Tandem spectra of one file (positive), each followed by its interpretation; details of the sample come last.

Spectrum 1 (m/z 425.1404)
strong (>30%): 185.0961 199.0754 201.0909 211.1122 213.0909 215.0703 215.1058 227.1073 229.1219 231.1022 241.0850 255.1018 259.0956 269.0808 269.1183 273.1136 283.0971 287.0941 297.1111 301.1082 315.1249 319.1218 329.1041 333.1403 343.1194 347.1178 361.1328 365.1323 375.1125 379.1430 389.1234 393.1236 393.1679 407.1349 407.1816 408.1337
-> Likely calcium adduct ion: CaC15H31NO8S+. A better scan would help confirm this. Observed at 3.1 min.

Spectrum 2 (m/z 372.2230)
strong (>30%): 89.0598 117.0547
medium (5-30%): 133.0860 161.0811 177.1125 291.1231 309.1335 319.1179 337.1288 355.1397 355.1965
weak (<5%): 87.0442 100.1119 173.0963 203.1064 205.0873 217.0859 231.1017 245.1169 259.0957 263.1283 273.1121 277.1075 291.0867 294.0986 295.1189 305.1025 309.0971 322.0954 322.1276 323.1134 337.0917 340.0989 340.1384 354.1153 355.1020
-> Tentatively COC(=O)COCCOCCOCCOCCOCCOCCO or a related isomer (C15H30O9, [M+NH4]+). Observed at 3.1 min.
Chance of each structure for C15H30O9 [M+NH4]+: COC(=O)COCCOCCOCCOCCOCCOCCO, p=0.17 | O=C(O)CCOCCOCCOCCOCCOCCOCCO, p=0.04 | not listed, p=0.79
Peak formulas, by exact mass: 89.0598: C4H9O2+ | 117.0547: C5H9O3+ | 133.0860: C6H13O3+ | 161.0811: C7H13O4+ | 177.1125: C8H17O4+ loss of C7H17NO5 | 355.1965: C15H31O9+ loss of NH3

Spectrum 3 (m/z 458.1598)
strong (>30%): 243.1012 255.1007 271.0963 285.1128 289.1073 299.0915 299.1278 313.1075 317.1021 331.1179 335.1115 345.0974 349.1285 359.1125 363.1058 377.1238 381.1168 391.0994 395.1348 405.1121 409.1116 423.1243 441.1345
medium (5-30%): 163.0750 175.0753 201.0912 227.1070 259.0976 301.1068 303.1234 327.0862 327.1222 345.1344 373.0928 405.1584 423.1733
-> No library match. Candidate ion formulas, none certain: C19H28N3O8S+ (90% of fragment height). If C19H28N3O8S+: fragments: 441.1345 C19H25N2O8S+, 423.1243 C19H23N2O7S+, 405.1121 C19H21N2O6S+, 349.1285 C18H21O7+, 345.0974 C18H17O7+, 327.1222 C11H23N2O7S+, 259.0976 C15H15O4+, 201.0912 C13H13O2+, 175.0753 C11H11O2+, 163.0750 C10H11O2+. Precursor loses NH3 to 441.1345, H2O + NH3 to 423.1243. Observed at 3.1 min.

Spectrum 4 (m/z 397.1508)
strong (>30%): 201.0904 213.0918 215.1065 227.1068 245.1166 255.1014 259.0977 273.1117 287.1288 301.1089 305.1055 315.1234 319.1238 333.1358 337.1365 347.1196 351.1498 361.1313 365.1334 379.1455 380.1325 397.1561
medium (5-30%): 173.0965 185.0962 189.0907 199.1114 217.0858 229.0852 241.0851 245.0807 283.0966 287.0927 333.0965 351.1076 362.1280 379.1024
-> Ion formula probably C19H25O9+. This ion alone may not settle the call. Observed at 3.1 min.
Peak formulas, by exact mass: 173.0965: C12H13O+ | 185.0962: C13H13O+ | 189.0907: C12H13O2+ | 199.1114: C14H15O+ loss of C5H10O8 | 201.0904: C13H13O2+ loss of C6H12O7 | 213.0918: C14H13O2+ loss of C5H12O7 | 215.1065: C14H15O2+ loss of C5H10O7 | 217.0858: C13H13O3+ loss of C6H12O6 | 227.1068: C15H15O2+ loss of C4H10O7 | 229.0852: C14H13O3+ loss of C5H12O6 | 245.0807: C14H13O4+ loss of C5H12O5 | 245.1166: C15H17O3+ loss of C4H8O6 | 255.1014: C16H15O3+ loss of C3H10O6 | 259.0977: C15H15O4+ loss of C4H10O5 | 273.1117: C16H17O4+ loss of C3H8O5 | 283.0966: C17H15O4+ loss of C2H10O5 | 287.0927: C16H15O5+ loss of C3H10O4 | 287.1288: C17H19O4+ loss of C2H6O5 | 315.1234: C18H19O5+ loss of CH6O4 | 333.0965: C17H17O7+ loss of C2H8O2 | 351.1076: C17H19O8+ loss of C2H6O

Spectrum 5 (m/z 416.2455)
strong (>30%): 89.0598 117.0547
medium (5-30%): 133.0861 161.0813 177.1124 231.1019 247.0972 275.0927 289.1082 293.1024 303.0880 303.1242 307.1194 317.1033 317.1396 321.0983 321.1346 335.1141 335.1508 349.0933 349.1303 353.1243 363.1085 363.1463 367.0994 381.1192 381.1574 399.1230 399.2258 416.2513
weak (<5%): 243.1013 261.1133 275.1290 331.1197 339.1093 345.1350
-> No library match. No confident formula. Low-mass fragments fit 133.0861 C6H13O3+, 117.0547 C5H9O3+, 89.0598 C4H9O2+. Often a marker: 133.0861 (polyethylene glycol unit), 89.0598 (polyethylene glycol unit); isomers are possible. Observed at 3.2 min.

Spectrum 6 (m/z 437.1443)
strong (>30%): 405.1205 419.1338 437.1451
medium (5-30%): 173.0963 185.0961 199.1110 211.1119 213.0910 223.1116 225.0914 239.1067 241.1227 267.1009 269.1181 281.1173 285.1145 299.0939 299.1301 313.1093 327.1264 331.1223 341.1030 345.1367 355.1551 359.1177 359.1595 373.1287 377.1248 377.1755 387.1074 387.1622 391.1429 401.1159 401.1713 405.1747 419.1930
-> Ion formula C21H25O10+; adduct and structure open. Observed at 3.2 min.

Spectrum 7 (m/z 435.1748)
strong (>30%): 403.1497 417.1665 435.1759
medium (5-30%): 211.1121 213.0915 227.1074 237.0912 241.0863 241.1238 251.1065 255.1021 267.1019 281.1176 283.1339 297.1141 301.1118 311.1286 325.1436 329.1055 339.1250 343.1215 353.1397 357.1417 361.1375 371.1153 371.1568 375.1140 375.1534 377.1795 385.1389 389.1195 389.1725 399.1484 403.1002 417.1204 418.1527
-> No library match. No confident formula. Precursor loses CH4O to 403.1497, C2H4O2 to 375.1534. Observed at 3.2 min.

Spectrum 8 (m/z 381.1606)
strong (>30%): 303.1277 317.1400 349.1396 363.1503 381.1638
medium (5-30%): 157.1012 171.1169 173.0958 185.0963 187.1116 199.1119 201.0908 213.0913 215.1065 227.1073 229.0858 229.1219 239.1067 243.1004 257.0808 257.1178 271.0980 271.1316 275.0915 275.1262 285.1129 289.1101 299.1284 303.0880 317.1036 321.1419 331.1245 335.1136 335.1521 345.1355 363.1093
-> Likely calcium adduct ion: CaC13H31N3O5S+. A better scan would help confirm this. Observed at 3.3 min.

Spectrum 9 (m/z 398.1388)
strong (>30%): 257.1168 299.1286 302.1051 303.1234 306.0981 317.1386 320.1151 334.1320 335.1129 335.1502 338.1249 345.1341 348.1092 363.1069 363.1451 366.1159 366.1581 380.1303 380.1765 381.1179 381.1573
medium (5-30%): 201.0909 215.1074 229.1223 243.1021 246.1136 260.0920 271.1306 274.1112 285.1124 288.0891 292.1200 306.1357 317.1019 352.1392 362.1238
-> Reads as metal adduct ion. Observed at 3.3 min.

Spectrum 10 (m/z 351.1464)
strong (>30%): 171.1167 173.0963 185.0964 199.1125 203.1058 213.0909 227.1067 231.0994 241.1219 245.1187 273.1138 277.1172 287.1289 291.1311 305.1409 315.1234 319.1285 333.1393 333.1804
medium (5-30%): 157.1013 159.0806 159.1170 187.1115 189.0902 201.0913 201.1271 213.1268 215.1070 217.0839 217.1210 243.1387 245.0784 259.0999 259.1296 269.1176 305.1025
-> Likely calcium adduct ion: CaC12H29N3O4S+. Observed at 3.3 min.

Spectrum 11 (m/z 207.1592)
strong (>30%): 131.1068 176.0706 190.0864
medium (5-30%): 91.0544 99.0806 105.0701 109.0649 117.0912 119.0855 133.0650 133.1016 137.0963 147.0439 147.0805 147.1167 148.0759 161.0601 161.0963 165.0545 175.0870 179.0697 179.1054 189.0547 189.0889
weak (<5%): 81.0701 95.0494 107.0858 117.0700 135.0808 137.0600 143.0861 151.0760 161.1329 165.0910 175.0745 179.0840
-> Ion C10H23O4+, likely [M+H]+ of C10H22O4; structure open. Observed at 3.4 min.

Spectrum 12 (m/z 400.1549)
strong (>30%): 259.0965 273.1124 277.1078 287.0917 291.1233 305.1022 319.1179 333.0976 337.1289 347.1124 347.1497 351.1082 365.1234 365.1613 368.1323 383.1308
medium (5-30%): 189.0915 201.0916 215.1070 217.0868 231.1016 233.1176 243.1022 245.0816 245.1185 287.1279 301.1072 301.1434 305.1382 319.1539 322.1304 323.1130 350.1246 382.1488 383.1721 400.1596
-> Reads as metal adduct ion. Observed at 3.4 min.

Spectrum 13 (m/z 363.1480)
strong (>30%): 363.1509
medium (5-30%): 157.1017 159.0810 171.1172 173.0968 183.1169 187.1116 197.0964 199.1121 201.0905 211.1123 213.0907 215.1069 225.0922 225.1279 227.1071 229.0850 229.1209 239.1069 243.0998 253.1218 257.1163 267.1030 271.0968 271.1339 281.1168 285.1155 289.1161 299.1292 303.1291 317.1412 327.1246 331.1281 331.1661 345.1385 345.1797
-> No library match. No confident formula. Precursor loses H2O to 345.1385. Low-mass fragments fit 171.1172 C13H15+, 157.1017 C12H13+. Observed at 3.4 min.

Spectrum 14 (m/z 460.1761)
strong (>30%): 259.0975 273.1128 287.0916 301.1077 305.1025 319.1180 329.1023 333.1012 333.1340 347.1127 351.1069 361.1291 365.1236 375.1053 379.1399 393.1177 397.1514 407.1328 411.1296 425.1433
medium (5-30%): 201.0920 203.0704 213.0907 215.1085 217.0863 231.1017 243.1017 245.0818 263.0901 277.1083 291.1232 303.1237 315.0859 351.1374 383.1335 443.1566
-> Reads as metal adduct ion. Observed at 3.5 min.

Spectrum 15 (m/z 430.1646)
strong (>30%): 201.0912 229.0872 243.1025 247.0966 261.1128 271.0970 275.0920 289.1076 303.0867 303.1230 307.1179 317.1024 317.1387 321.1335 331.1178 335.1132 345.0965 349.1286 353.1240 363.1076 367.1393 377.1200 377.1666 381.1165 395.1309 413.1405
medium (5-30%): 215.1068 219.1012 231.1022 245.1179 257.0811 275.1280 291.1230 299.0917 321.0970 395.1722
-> Reads as metal adduct ion. Observed at 3.5 min.

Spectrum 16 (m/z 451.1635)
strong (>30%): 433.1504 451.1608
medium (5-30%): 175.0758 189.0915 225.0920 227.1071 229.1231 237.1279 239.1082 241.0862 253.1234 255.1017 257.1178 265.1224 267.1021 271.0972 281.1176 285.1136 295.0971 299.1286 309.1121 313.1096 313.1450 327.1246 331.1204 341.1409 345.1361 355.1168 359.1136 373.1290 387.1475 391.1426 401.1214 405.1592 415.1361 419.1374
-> Reads as metal adduct ion. Observed at 3.5 min.

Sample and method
Source given for the study: environmental samples
Instrument: Q Exactive
Run details: method: C18 reverse phase, Q Exactive, positive ESI; setting: Station M; material: dissolved organic matter from seawater (PPL extract); extract: solid phase extraction (PPL), methanol
Data set: Lab ETNP 2017 and 2018
